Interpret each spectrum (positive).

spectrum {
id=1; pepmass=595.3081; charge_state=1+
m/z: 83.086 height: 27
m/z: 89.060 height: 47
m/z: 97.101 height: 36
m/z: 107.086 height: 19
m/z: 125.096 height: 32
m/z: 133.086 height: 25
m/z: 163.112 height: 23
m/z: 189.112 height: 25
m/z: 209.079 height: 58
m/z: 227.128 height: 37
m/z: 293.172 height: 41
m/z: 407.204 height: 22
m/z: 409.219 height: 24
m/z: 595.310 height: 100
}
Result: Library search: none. Candidate ion formulas, none certain: C29H48NaO11+ 0.11. Small ions: 163.112 C11H15O+, 133.086 C6H13O3+, 125.096 C8H13O+, 107.086 C8H11+, 97.101 C7H13+, 89.060 C4H9O2+, 83.086 C6H11+. Observed at 273 s.

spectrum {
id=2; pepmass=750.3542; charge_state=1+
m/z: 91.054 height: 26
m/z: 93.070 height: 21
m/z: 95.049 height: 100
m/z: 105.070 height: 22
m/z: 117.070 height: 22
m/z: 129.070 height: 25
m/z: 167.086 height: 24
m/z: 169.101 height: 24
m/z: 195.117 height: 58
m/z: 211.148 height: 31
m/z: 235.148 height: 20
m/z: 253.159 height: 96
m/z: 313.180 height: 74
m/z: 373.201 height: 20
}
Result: Likely formula C34H52O17 ([M+NH4]+, ion C34H56NO17+). Observed at 267 s.
Annotated peaks: 91.054: C7H7+; 93.070: C7H9+; 95.049: C6H7O+; 105.070: C8H9+; 117.070: C9H9+; 129.070: C10H9+; 167.086: C13H11+; 169.101: C13H13+; 195.117: C15H15+; 211.148: C16H19+; 235.148: C18H19+; 253.159: C18H21O+; 313.180: C20H25O3+; 373.201: C22H29O5+

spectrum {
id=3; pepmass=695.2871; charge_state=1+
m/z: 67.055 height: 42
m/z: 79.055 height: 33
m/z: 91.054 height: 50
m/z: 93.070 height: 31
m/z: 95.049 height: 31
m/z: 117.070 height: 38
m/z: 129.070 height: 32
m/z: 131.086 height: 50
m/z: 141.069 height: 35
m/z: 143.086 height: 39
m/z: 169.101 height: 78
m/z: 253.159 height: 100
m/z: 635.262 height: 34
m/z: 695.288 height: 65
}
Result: Likely formula C32H48O15 ([M+Na]+, ion C32H48NaO15+). Another ion of the same compound would help confirm this. Observed at 267 s.
Annotated peaks: 67.055: C5H7+; 79.055: C6H7+; 91.054: C7H7+; 93.070: C7H9+; 95.049: C6H7O+; 117.070: C9H9+; 129.070: C10H9+; 131.086: C10H11+; 141.069: C11H9+; 143.086: C11H11+; 169.101: C13H13+; 253.159: C18H21O+; 695.288: C32H48NaO15+ (precursor)

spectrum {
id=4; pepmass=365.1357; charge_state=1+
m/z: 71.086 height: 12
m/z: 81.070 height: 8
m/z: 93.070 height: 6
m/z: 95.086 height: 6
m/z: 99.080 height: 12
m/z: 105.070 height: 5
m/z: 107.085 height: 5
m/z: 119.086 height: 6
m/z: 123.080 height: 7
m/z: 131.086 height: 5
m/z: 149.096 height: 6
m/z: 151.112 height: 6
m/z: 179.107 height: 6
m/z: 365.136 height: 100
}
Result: Tentative composition C20H22NaO5+. A better scan would help confirm this. Observed at 271 s.
Annotated peaks: 71.086: C5H11+; 81.070: C6H9+; 93.070: C7H9+; 95.086: C7H11+; 99.080: C6H11O+; 105.070: C8H9+; 107.085: C8H11+; 119.086: C9H11+; 123.080: C8H11O+; 131.086: C10H11+; 149.096: C10H13O+; 151.112: C10H15O+; 179.107: C11H15O2+ loss of C9H7NaO3; 365.136: C20H22NaO5+ (precursor)

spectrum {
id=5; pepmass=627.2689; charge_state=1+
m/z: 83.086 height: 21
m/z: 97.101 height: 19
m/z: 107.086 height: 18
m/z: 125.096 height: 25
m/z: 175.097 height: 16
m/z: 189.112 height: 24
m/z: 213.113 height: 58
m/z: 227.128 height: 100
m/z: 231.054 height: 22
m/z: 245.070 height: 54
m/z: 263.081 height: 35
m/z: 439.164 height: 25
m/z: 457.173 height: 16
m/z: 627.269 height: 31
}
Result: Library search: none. Formula: undetermined. Small ions: 125.096 C8H13O+, 107.086 C8H11+, 97.101 C7H13+, 83.086 C6H11+. Observed at 276 s.

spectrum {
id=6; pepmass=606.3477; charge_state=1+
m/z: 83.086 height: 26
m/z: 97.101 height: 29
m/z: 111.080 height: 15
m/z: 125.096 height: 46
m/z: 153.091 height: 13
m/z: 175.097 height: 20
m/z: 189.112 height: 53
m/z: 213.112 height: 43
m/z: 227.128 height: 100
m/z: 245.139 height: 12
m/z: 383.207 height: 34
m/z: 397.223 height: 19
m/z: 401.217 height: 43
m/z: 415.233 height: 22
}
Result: Tentative composition C29H52NO12+. Observed at 275 s.
Annotated peaks: 83.086: C6H11+; 97.101: C7H13+; 111.080: C7H11O+; 125.096: C8H13O+; 153.091: C9H13O2+; 175.097: C8H15O4+; 189.112: C9H17O4+; 213.112: C11H17O4+; 227.128: C12H19O4+; 245.139: C12H21O5+; 383.207: C20H31O7+; 397.223: C21H33O7+; 401.217: C20H33O8+; 415.233: C21H35O8+ loss of C8H17NO4

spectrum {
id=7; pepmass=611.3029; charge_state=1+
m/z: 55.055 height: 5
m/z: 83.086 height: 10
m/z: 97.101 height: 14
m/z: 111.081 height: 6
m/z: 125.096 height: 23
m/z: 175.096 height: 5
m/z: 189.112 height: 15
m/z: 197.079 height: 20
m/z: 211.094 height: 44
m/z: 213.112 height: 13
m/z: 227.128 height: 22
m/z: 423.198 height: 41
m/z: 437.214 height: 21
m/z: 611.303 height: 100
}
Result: Tentative composition C29H48NaO12+. Observed at 274 s.
Annotated peaks: 55.055: C4H7+; 83.086: C6H11+; 97.101: C7H13+; 111.081: C7H11O+; 125.096: C8H13O+; 175.096: C8H15O4+; 189.112: C9H17O4+; 197.079: C8H14NaO4+; 211.094: C9H16NaO4+; 213.112: C11H17O4+; 227.128: C12H19O4+; 423.198: C20H32NaO8+ loss of C9H16O4; 437.214: C21H34NaO8+ loss of C8H14O4; 611.303: C29H48NaO12+ (precursor)

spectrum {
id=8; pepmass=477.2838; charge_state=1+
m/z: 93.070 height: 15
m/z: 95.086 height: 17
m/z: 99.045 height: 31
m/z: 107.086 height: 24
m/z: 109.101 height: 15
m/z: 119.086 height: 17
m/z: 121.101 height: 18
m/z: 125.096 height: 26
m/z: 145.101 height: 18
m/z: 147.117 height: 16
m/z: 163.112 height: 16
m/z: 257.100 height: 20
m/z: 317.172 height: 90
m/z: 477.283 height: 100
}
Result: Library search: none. Formula: undetermined. Small ions: 163.112 C11H15O+, 147.117 C11H15+, 145.101 C11H13+, 125.096 C8H13O+, 121.101 C9H13+, 119.086 C9H11+, 109.101 C8H13+, 107.086 C8H11+, 99.045 C5H7O2+, 95.086 C7H11+, 93.070 C7H9+. Observed at 272 s.

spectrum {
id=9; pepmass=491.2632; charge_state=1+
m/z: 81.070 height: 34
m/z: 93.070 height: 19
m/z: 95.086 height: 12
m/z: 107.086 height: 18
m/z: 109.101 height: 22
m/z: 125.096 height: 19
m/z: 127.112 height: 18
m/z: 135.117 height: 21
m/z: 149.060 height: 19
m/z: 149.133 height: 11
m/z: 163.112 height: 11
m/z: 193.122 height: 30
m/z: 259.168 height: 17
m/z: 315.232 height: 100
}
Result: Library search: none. Candidate ion formulas, none certain: C27H39O8+ 0.52. Under C27H39O8+: fragments: 315.232 C21H31O2+, 193.122 C12H17O2+, 163.112 C11H15O+, 149.133 C11H17+, 149.060 C9H9O2+, 135.117 C10H15+, 127.112 C8H15O+, 125.096 C8H13O+, 109.101 C8H13+, 107.086 C8H11+, 95.086 C7H11+, 93.070 C7H9+, 81.070 C6H9+. Losses from the precursor: C6H8O6 to 315.232. Observed at 273 s.

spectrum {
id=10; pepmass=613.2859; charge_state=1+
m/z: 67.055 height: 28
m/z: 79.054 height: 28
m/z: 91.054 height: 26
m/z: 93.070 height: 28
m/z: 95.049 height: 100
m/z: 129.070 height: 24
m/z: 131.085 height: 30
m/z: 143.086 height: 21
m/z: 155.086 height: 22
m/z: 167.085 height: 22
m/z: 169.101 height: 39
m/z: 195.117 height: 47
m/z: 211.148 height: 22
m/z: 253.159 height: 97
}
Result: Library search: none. Candidate ion formulas, none certain: C30H45O13+ 0.84. If right, neutral C30H44O13, [M+H]+. Under C30H45O13+: assigned ions: 253.159 C18H21O+, 211.148 C16H19+, 195.117 C15H15+, 169.101 C13H13+, 167.085 C13H11+, 155.086 C12H11+, 143.086 C11H11+, 131.085 C10H11+, 129.070 C10H9+, 95.049 C6H7O+, 93.070 C7H9+, 91.054 C7H7+, 79.054 C6H7+, 67.055 C5H7+. Observed at 268 s.

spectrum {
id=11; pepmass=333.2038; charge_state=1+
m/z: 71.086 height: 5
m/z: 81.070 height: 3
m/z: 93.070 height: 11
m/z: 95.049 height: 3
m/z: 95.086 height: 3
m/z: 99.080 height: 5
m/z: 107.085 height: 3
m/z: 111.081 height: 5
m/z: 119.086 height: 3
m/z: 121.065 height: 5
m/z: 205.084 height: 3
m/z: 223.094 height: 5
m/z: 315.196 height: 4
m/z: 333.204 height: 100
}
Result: Tentative composition C18H30NaO4+. Observed at 267 s.
Annotated peaks: 71.086: C5H11+; 81.070: C6H9+; 93.070: C7H9+; 95.049: C6H7O+; 95.086: C7H11+; 99.080: C6H11O+; 107.085: C8H11+; 111.081: C7H11O+; 119.086: C9H11+; 121.065: C8H9O+; 205.084: C10H14NaO3+ loss of C8H16O; 223.094: C10H16NaO4+ loss of C8H14; 333.204: C18H30NaO4+ (precursor)

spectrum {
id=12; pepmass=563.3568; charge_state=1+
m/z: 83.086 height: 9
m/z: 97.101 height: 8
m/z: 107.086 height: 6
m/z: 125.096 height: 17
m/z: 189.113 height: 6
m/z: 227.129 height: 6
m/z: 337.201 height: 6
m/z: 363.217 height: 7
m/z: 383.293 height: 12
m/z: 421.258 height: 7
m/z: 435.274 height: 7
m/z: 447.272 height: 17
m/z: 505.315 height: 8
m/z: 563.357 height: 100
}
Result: Tentative composition C30H52NaO8+. A better scan would help confirm this. Observed at 269 s.
Chance of each structure for C30H52O8 [M+Na]+: CC(C)(O)C=CCC(C)(O)C1CCC(C)(C2CCC(C3(C)CCC(C(C)(O)CC=CC(C)(C)OO)O3)O2)O1 (13%); something else (87%)
Annotated peaks: 83.086: C6H11+; 97.101: C7H13+; 107.086: C8H11+; 125.096: C8H13O+; 189.113: C9H17O4+; 227.129: C12H19O4+; 337.201: C19H29O5+; 363.217: C21H31O5+; 383.293: C24H40NaO2+ loss of C6H12O6; 421.258: C24H37O6+ loss of C6H15NaO2; 435.274: C25H39O6+ loss of C5H13NaO2; 447.272: C24H40NaO6+ loss of C6H12O2; 563.357: C30H52NaO8+ (precursor)

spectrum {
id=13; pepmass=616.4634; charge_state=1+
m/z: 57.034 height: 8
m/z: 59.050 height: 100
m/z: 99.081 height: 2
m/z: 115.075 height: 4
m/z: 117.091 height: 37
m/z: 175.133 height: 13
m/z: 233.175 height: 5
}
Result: [M+NH4]+ of C30H62O11, probably PPG (10), CC(O)COC(C)COC(C)COC(C)COC(C)COC(C)COC(C)COC(C)COC(C)COC(C)CO. Class: Organooxygen compounds. Observed at 269 s.
Chance of each structure for C30H62O11 [M+NH4]+: PPG (10), CC(O)COC(C)COC(C)COC(C)COC(C)COC(C)COC(C)COC(C)COC(C)COC(C)CO (81%); CC(O)COC(C)COC(C)COC(C)COC(C)COCC(C)OCC(C)OCC(C)OCC(C)OCC(C)O (6%); something else (13%)
Annotated peaks: 57.034: C3H5O+; 59.050: C3H7O+; 117.091: C6H13O2+; 175.133: C9H19O3+; 233.175: C12H25O4+

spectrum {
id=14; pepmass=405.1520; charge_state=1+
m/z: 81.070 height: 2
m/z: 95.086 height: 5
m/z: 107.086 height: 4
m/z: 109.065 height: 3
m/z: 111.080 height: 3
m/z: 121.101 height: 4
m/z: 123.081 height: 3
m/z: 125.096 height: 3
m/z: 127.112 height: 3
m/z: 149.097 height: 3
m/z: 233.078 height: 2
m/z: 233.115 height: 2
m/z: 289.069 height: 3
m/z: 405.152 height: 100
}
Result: Tentative composition C19H26NaO8+. Observed at 270 s.
Annotated peaks: 81.070: C6H9+; 95.086: C7H11+; 107.086: C8H11+; 109.065: C7H9O+; 111.080: C7H11O+; 121.101: C9H13+; 123.081: C8H11O+; 125.096: C8H13O+; 127.112: C8H15O+; 149.097: C10H13O+; 233.078: C11H14NaO4+ loss of C8H12O4; 233.115: C12H18NaO3+ loss of C7H8O5; 289.069: C13H14NaO6+ loss of C6H12O2; 405.152: C19H26NaO8+ (precursor)

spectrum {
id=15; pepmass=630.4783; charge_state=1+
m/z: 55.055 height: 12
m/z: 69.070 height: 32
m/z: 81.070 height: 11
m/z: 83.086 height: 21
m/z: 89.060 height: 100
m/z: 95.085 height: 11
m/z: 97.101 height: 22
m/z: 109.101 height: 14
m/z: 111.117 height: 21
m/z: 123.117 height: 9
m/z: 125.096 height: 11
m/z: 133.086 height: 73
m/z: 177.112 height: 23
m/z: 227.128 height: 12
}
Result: [M+NH4]+ of C31H64O11; a weak lead is CCCCCCCCCCCOCCOCCOCCOCCOCCOCCOCCOCCOCCOCCO or something close to it. Observed at 273 s.
Chance of each structure for C31H64O11 [M+NH4]+: CCCCCCCCCCCC(O)COCCOCCOCCOCCOCCOCCOCCOCCOCCO (in silico) (7%); CCCCCCCCCCCOCCOCCOCCOCCOCCOCCOCCOCCOCCOCCO (3%); something else (90%)
Annotated peaks: 55.055: C4H7+; 69.070: C5H9+; 81.070: C6H9+; 83.086: C6H11+; 89.060: C4H9O2+; 95.085: C7H11+; 97.101: C7H13+; 109.101: C8H13+; 111.117: C8H15+; 123.117: C9H15+; 125.096: C8H13O+; 133.086: C6H13O3+; 177.112: C8H17O4+; 227.128: C12H19O4+

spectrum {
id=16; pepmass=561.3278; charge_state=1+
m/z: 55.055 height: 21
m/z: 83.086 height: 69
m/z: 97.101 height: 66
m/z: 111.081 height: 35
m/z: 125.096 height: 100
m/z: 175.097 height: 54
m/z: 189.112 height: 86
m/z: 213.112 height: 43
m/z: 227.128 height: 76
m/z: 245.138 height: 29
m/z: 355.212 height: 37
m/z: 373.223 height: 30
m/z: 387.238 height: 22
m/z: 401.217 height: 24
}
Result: Tentative composition C28H49O11+. Observed at 269 s.
Annotated peaks: 55.055: C4H7+; 83.086: C6H11+; 97.101: C7H13+; 111.081: C7H11O+; 125.096: C8H13O+; 175.097: C8H15O4+; 189.112: C9H17O4+; 213.112: C11H17O4+; 227.128: C12H19O4+; 245.138: C12H21O5+; 355.212: C19H31O6+; 373.223: C19H33O7+ loss of C9H16O4; 387.238: C20H35O7+ loss of C8H14O4; 401.217: C20H33O8+ loss of C8H16O3

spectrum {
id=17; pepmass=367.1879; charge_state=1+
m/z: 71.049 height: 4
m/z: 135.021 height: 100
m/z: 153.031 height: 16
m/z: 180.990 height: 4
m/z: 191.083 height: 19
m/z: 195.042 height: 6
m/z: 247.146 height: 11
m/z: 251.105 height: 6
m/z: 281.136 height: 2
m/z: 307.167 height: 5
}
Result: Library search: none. Candidate ion formulas, none certain: C16H32O7P+ 0.66; C21H28NaO4+ 0.19. If right, neutral C16H31O7P, [M+H]+. Under C16H32O7P+: fragment formulas: 307.167 C14H28O5P+, 251.105 C10H20O5P+, 247.146 C12H24O3P+, 195.042 C6H12O5P+, 191.083 C8H16O3P+, 180.990 C4H6O6P+, 153.031 C4H10O4P+, 135.021 C4H8O3P+. Observed at 267 s.

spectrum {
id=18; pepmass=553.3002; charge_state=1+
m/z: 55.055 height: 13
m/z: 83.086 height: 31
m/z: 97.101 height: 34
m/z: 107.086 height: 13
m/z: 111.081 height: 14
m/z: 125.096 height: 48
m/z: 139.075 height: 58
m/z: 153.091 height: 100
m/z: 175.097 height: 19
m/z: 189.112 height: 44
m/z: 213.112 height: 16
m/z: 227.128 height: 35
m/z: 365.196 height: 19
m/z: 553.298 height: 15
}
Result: Tentative composition C29H45O10+. Another ion of the same compound would help confirm this. Observed at 274 s.
Annotated peaks: 55.055: C4H7+; 83.086: C6H11+; 97.101: C7H13+; 107.086: C8H11+; 111.081: C7H11O+; 125.096: C8H13O+; 139.075: C8H11O2+; 153.091: C9H13O2+; 175.097: C8H15O4+; 189.112: C9H17O4+; 213.112: C11H17O4+; 227.128: C12H19O4+; 365.196: C20H29O6+ loss of C9H16O4; 553.298: C29H45O10+ (precursor)

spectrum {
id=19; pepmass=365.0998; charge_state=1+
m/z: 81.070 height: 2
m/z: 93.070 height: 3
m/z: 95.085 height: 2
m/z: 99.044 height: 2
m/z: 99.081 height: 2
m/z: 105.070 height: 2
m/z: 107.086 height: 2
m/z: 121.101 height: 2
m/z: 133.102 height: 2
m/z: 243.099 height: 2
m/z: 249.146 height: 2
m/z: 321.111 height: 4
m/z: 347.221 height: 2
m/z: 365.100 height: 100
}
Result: Tentative composition C19H18NaO6+. Observed at 275 s.
Annotated peaks: 81.070: C6H9+; 93.070: C7H9+; 95.085: C7H11+; 99.044: C5H7O2+; 99.081: C6H11O+; 105.070: C8H9+; 107.086: C8H11+; 121.101: C9H13+; 133.102: C10H13+; 321.111: C18H18NaO4+ loss of CO2; 365.100: C19H18NaO6+ (precursor)

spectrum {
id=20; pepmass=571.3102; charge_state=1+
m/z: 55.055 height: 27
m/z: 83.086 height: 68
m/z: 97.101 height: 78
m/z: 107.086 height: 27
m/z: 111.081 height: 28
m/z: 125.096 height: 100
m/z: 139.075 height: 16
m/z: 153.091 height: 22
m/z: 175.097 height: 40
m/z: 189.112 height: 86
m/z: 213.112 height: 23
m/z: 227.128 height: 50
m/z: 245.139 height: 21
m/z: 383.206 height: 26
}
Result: Likely formula C29H46O11 ([M+H]+, ion C29H47O11+). Observed at 275 s.
Annotated peaks: 55.055: C4H7+; 83.086: C6H11+; 97.101: C7H13+; 107.086: C8H11+; 111.081: C7H11O+; 125.096: C8H13O+; 139.075: C8H11O2+; 153.091: C9H13O2+; 175.097: C8H15O4+; 189.112: C9H17O4+; 213.112: C11H17O4+; 227.128: C12H19O4+; 245.139: C12H21O5+; 383.206: C20H31O7+ loss of C9H16O4

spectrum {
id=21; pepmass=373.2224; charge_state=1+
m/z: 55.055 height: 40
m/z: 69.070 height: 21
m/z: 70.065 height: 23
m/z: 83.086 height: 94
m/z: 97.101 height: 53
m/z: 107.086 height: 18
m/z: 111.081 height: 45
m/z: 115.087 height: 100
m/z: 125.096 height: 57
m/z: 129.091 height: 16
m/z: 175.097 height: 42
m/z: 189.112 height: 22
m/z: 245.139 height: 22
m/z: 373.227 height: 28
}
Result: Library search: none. Formula: undetermined. Small ions: 129.091 C7H13O2+, 125.096 C8H13O+, 115.087 C5H11N2O+, 111.081 C7H11O+, 107.086 C8H11+, 97.101 C7H13+, 83.086 C6H11+, 70.065 C4H8N+, 69.070 C5H9+, 55.055 C4H7+. Observed at 270 s.

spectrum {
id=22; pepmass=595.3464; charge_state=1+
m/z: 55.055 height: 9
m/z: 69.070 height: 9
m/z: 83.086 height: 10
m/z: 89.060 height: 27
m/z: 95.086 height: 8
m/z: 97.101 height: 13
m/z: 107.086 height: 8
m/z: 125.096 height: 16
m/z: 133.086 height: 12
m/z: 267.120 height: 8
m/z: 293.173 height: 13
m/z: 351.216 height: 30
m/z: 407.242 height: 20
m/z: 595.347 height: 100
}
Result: Tentative composition C32H51O10+. A better scan would help confirm this. Observed at 276 s.
Annotated peaks: 55.055: C4H7+; 69.070: C5H9+; 83.086: C6H11+; 89.060: C4H9O2+; 95.086: C7H11+; 97.101: C7H13+; 107.086: C8H11+; 125.096: C8H13O+; 133.086: C6H13O3+; 351.216: C20H31O5+; 407.242: C23H35O6+ loss of C9H16O4; 595.347: C32H51O10+ (precursor)

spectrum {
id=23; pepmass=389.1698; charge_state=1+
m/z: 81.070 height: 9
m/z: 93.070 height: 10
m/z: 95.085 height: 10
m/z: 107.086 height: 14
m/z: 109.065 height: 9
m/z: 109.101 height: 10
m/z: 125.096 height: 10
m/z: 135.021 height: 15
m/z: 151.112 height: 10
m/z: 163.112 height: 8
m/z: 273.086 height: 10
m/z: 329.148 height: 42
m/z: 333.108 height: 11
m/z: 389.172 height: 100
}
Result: Likely formula C16H31O7P ([M+Na]+, ion C16H31NaO7P+). A better scan would help confirm this. Observed at 269 s.
Annotated peaks: 81.070: C6H9+; 93.070: C7H9+; 95.085: C7H11+; 107.086: C8H11+; 109.065: C7H9O+; 109.101: C8H13+; 125.096: C8H13O+; 151.112: C10H15O+; 163.112: C11H15O+; 273.086: C10H19NaO5P+ loss of C6H12O2; 329.148: C14H27NaO5P+ loss of C2H4O2; 333.108: C12H23NaO7P+ loss of C4H8; 389.172: C16H31NaO7P+ (precursor)

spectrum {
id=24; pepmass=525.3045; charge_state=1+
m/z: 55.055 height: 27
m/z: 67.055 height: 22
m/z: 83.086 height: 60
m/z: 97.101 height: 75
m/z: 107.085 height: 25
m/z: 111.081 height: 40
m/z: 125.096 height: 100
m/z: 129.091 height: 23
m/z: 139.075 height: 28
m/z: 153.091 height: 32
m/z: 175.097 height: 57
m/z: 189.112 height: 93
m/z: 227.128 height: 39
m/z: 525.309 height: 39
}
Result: Tentative composition C28H45O9+. Another ion of the same compound would help confirm this. Observed at 270 s.
Annotated peaks: 55.055: C4H7+; 67.055: C5H7+; 83.086: C6H11+; 97.101: C7H13+; 107.085: C8H11+; 111.081: C7H11O+; 125.096: C8H13O+; 129.091: C7H13O2+; 139.075: C8H11O2+; 153.091: C9H13O2+; 175.097: C8H15O4+; 189.112: C9H17O4+; 227.128: C12H19O4+; 525.309: C28H45O9+ (precursor)

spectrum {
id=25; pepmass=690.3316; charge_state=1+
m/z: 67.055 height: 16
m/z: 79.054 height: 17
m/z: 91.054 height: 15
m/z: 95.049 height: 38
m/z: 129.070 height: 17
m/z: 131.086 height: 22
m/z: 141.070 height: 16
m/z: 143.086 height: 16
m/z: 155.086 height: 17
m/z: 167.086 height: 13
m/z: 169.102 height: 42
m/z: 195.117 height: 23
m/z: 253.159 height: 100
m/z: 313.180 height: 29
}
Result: Likely formula C32H48O15 ([M+NH4]+, ion C32H52NO15+). Observed at 268 s.
Annotated peaks: 67.055: C5H7+; 79.054: C6H7+; 91.054: C7H7+; 95.049: C6H7O+; 129.070: C10H9+; 131.086: C10H11+; 141.070: C11H9+; 143.086: C11H11+; 155.086: C12H11+; 167.086: C13H11+; 169.102: C13H13+; 195.117: C15H15+; 253.159: C18H21O+; 313.180: C20H25O3+

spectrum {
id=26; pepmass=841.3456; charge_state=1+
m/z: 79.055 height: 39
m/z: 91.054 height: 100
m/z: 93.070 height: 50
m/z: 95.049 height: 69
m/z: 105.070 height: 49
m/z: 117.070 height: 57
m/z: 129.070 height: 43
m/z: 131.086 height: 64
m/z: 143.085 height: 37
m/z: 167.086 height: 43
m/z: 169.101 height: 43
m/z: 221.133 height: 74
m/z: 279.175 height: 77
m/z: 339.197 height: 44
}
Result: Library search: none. Formula: undetermined. Small ions: 169.101 C13H13+, 143.085 C11H11+, 131.086 C10H11+, 129.070 C10H9+, 117.070 C9H9+, 105.070 C8H9+, 95.049 C6H7O+, 93.070 C7H9+, 91.054 C7H7+, 79.055 C6H7+. Observed at 275 s.

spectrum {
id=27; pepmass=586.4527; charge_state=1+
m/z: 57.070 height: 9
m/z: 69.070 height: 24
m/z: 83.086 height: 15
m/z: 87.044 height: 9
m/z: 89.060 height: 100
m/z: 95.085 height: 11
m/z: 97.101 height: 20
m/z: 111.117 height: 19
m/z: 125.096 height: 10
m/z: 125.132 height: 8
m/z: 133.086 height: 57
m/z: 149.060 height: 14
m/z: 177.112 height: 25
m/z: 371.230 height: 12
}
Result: [M+NH4]+ of C29H60O10; a weak lead is CCCCCCCCCCCOCCOCCOCCOCCOCCOCCOCCOCCOCCO or something close to it. Observed at 271 s.
Chance of each structure for C29H60O10 [M+NH4]+: CCCCCCCCCCCC(O)COCCOCCOCCOCCOCCOCCOCCOCCO (in silico) (11%); CCCCCCCCCCCOCCOCCOCCOCCOCCOCCOCCOCCOCCO (5%); something else (84%)
Annotated peaks: 57.070: C4H9+; 69.070: C5H9+; 83.086: C6H11+; 87.044: C4H7O2+; 89.060: C4H9O2+; 95.085: C7H11+; 97.101: C7H13+; 111.117: C8H15+; 125.096: C8H13O+; 125.132: C9H17+; 133.086: C6H13O3+; 149.060: C9H9O2+; 177.112: C8H17O4+

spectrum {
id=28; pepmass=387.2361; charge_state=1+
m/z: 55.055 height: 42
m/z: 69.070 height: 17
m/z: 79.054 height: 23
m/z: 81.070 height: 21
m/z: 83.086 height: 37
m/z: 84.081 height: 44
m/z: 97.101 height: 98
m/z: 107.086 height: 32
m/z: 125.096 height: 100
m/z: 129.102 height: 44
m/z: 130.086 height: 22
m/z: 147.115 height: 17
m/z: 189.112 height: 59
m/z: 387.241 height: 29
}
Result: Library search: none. Formula: undetermined. Small ions: 130.086 C6H12NO2+, 129.102 C6H13N2O+, 125.096 C8H13O+, 107.086 C8H11+, 97.101 C7H13+, 84.081 C5H10N+, 83.086 C6H11+, 81.070 C6H9+, 79.054 C6H7+, 69.070 C5H9+, 55.055 C4H7+. Observed at 270 s.

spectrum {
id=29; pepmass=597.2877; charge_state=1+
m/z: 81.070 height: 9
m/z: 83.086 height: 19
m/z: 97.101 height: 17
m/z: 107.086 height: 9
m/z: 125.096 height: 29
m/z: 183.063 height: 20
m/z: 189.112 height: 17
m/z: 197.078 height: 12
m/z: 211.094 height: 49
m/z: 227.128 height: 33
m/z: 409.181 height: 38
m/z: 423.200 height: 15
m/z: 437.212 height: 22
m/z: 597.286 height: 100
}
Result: Tentative composition C28H46NaO12+. Observed at 266 s.
Annotated peaks: 81.070: C6H9+; 83.086: C6H11+; 97.101: C7H13+; 107.086: C8H11+; 125.096: C8H13O+; 183.063: C7H12NaO4+; 189.112: C9H17O4+; 197.078: C8H14NaO4+; 211.094: C9H16NaO4+; 227.128: C12H19O4+; 423.200: C20H32NaO8+ loss of C8H14O4; 597.286: C28H46NaO12+ (precursor)

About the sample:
Sample origin: Homo sapiens
MS platform: Q Exactive
Material: saliva swab
Extract: methanol-water (4:1)
Time: day 5
Clinical group: Staphylococcus aureus device infection
Method: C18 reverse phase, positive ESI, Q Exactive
Treatment: bacteriophage therapy with antibiotics
Project: Bacteriophage
